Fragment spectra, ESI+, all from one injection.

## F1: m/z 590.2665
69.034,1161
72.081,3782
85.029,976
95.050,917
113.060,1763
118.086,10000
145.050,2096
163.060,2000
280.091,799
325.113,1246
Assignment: By mass alone: 145.050 C6H9O4+, 118.086 C5H12NO2+, 113.060 C6H9O2+, 95.050 C6H7O+, 85.029 C4H5O2+. RT 1.9 min.

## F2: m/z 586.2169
69.034,944 C4H5O+
86.097,4211 C5H12N+
113.060,1782 C6H9O2+
132.102,8247 C6H14NO2+
136.062,10000 C5H6N5+
145.050,1179 C6H9O4+
152.056,3379
163.060,1525
456.152,1553
586.220,1011 precursor
Assignment: Best ion formula, uncertain: C26H33N7O7P+. RT 1.9 min.
Ranked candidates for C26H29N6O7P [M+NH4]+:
Fosdesdenosine sipalabenamide, CC(NP(=O)(OCC1CC(O)C(n2cnc3c(N)ncnc32)O1)Oc1ccccc1)C(=O)OCc1ccccc1 (0.44)
not listed (0.56)

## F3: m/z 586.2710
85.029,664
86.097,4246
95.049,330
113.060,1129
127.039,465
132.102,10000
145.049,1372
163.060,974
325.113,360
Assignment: Formula candidates: C24H44NO15+, score 0.87. Under C24H44NO15+: fragments: 163.060 C6H11O5+, 145.049 C6H9O4+, 113.060 C6H9O2+, 85.029 C4H5O2+. RT 1.9 min.

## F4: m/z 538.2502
85.029,840 C4H5O2+
86.097,3718 C5H12N+
132.102,10000 C6H14NO2+
137.059,1370 C8H9O2+
145.049,698 C6H9O4+
179.070,4167 C10H11O3+
197.081,1150 C10H13O4+
209.081,955 C11H13O4+
227.092,699 C11H15O5+
323.113,778
Assignment: Best ion formula, uncertain: C23H40NO13+. RT 1.9 min.

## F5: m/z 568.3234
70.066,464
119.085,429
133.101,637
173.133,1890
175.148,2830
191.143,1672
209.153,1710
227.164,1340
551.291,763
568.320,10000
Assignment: By mass alone: 173.133 C13H17+, 133.101 C10H13+, 119.085 C9H11+. RT 1.9 min.

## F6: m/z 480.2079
85.029,8511 C4H5O2+
97.029,2017 C5H5O2+
121.065,4478 C8H9O+
127.039,3613
145.049,10000 C6H9O4+
163.060,3315 C6H11O5+
187.075,2045 C12H11O2+
205.086,2079 C12H13O3+
229.086,941 C14H13O3+
247.097,1002 C14H15O4+
Assignment: [M+NH4]+ of C20H30O12; a weak lead is OCC1OC(OCCc2ccc(OC3OC(CO)C(O)C(O)C3O)cc2)C(O)C(O)C1O or something close to it. RT 1.9 min.

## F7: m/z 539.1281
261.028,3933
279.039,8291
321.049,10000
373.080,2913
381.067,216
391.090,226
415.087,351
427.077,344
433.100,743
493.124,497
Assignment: Formula candidates: C24H24N2NaO11+, score 0.14. RT 2.5 min.

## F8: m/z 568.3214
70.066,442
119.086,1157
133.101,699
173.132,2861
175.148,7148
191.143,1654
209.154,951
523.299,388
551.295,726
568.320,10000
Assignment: Formula candidates: C32H46N3O4S+, score 0.21. Precursor loses NH3 to 551.295. By mass alone: 173.132 C13H17+, 133.101 C10H13+, 119.086 C9H11+. RT 3.0 min.

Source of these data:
Species: Saponaria officinalis
Instrument: Orbitrap Fusion
Material: leaf
Setting: botanical garden, adult live plants
Data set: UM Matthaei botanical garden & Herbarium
